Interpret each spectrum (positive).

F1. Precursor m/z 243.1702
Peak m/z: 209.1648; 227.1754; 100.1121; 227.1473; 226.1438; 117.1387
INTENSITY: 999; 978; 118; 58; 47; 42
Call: Tentative composition C12H23N2O3+. Observed at 20.5 min.

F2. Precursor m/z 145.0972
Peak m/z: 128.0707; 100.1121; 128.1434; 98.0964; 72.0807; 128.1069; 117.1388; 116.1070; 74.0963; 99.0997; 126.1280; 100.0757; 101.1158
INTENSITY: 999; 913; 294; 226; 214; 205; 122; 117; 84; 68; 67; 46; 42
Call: Mass differences fit NH3 to 128.0707. [M+H]+ of C6H12N2O2; best candidate, uncertain: Adipamide, NC(=O)CCCCC(N)=O. Some main peaks are unassigned, so the spectrum may be mixed. Observed at 19.8 min.

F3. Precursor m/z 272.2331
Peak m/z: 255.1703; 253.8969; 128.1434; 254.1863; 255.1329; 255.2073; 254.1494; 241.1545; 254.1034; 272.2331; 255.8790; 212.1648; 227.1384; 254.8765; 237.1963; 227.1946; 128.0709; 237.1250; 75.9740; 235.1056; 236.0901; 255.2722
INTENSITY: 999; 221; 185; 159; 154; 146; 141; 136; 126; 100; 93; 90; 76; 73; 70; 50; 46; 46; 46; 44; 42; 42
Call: Mass differences fit NH3 to 255.2073. Small ions: 128.1434 C8H18N+. Formula: undetermined. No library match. Observed at 20.1 min.

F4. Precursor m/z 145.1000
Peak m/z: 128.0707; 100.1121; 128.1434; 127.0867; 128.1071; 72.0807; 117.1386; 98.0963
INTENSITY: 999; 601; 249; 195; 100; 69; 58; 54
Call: Formula: undetermined. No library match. Observed at 20.5 min.

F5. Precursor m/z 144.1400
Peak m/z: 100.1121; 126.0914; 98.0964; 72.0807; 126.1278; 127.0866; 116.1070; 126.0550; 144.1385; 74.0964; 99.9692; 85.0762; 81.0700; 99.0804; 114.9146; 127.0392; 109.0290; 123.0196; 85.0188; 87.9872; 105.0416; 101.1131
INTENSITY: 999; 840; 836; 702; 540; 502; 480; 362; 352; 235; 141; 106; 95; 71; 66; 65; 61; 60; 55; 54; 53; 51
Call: Likely formula C8H17NO ([M+H]+, ion C8H18NO+). (p = 0.87). Observed at 20.1 min.

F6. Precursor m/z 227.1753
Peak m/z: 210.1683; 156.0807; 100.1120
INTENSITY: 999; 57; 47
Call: Tentative composition C12H23N2O2+. This ion alone may not settle the call. Some main peaks are unassigned, so the spectrum may be mixed. Observed at 20.2 min.

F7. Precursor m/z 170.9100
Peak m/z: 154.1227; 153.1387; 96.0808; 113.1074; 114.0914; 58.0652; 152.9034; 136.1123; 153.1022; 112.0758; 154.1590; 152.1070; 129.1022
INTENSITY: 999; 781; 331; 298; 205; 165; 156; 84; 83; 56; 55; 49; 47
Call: Likely inorganic or metal-containing ion. A better scan would help confirm this. (p = 0.78). Observed at 19.5 min.

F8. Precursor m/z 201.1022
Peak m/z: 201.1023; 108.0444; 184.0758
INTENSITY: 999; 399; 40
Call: Tentatively 4,4`-Oxydianiline, Nc1ccc(Oc2ccc(N)cc2)cc1 or a related isomer (C12H12N2O, [M+H]+). Class: Benzene and substituted derivatives. (p = 0.63). Observed at 20.3 min.
Ranked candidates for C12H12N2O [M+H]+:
- 4,4`-Oxydianiline, Nc1ccc(Oc2ccc(N)cc2)cc1 0.30
- other 0.70

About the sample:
Source given for the study: environmental samples
MS platform: LTQ Orbitrap Velos Pro
This injection: microcosm type: abiotic; material: stream water; treatment: DBNPA biocide; health: hydraulic fracturing impacted; time: day 0; setting: Laurel stream
Title: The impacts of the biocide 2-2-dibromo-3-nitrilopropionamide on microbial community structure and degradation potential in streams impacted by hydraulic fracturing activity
